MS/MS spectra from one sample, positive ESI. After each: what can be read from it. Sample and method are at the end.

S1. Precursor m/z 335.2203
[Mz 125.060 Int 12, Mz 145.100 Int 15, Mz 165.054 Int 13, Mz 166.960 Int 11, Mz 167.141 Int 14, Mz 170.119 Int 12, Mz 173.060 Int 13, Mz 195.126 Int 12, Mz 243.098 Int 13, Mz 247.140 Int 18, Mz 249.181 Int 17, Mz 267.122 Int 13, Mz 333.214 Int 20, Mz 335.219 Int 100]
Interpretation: Tentative composition C18H32NaO4+. This ion alone may not settle the call. Elutes at 295 s.

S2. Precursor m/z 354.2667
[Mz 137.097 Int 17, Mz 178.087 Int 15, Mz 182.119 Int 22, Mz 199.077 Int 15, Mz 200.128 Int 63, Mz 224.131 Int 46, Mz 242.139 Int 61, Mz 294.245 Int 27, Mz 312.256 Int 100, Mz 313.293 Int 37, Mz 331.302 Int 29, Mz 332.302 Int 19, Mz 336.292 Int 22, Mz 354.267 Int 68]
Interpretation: Losses from the precursor: C2H2O to 312.256, C2H4O2 to 294.245. Low-mass fragments fit 137.097 C9H13O+. Elutes at 295 s.

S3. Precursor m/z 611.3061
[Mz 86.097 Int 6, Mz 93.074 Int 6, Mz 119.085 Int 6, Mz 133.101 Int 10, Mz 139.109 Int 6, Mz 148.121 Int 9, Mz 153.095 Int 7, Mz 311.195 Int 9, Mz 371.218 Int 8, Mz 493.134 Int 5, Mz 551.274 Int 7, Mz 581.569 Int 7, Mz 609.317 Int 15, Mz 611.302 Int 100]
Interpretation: Low-mass fragments fit 133.101 C10H13+, 86.097 C5H12N+. Commonly read as 86.097 (leucine or isoleucine immonium), though other structures fit. Elutes at 298 s.

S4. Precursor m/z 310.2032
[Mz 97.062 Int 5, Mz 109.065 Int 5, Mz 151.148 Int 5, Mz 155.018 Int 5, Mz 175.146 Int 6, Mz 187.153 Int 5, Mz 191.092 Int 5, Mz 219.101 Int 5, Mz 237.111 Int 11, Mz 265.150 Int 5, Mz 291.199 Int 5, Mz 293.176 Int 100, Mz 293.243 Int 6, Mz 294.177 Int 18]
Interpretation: Tentative composition C17H28NO4+. Elutes at 299 s.
Fragment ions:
  293.176 = C17H25O4+ (NH3 lost)
  237.111 = C13H17O4+ (C4H11N lost)
  151.148 = C11H19+ (C6H9NO4 lost)
  109.065 = C7H9O+

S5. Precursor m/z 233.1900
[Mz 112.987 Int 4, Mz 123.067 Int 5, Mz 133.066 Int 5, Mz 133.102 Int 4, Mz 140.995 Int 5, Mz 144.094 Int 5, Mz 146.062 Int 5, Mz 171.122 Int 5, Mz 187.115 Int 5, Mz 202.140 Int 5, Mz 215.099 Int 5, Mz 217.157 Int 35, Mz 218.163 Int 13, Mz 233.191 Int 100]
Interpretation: Ion C16H25O+, likely [M+H]+ of C16H24O; structure open. Elutes at 299 s.

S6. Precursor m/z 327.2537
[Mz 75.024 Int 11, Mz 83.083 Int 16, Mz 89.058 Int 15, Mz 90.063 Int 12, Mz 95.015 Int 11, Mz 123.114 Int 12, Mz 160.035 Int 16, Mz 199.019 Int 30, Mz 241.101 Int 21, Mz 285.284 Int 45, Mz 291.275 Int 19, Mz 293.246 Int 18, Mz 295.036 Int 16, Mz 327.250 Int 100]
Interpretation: Tentative composition C19H35O4+. A better scan would help confirm this. Much of the strong signal is not assigned to this ion. Elutes at 301 s.

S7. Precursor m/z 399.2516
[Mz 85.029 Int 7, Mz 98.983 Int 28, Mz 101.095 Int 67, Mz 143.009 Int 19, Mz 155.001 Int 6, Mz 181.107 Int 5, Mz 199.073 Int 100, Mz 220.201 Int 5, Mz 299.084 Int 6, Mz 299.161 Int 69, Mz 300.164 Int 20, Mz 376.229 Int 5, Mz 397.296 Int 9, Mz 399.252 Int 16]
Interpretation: Likely Tri(butoxyethyl)phosphate, CCCCOCCOP(=O)(OCCOCCCC)OCCOCCCC (C18H39O7P, [M+H]+). Likely class: Organic phosphoric acids and derivatives. A better scan would help confirm this. Elutes at 303 s.
Candidates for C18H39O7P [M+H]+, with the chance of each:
  Tri(butoxyethyl)phosphate, CCCCOCCOP(=O)(OCCOCCCC)OCCOCCCC 0.85
  none of these 0.15
Fragment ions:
  399.252 = C18H40O7P+ precursor
  299.161 = C12H28O6P+ (C6H12O lost)
  199.073 = C6H16O5P+
  101.095 = C6H13O+
  85.029 = C4H5O2+

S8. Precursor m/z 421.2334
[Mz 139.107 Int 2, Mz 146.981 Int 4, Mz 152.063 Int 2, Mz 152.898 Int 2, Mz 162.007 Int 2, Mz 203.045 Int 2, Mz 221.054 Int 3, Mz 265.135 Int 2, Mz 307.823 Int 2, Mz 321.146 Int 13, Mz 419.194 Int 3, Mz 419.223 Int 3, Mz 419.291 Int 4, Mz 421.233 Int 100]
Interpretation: Tentative composition C18H39NaO7P+. Elutes at 303 s.

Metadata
MS platform: maXis
Run details: method: RP C18 LC-MS/MS positive, maXis qTOF; run type: blank
Study: AMG 500 antibiotics 09222016
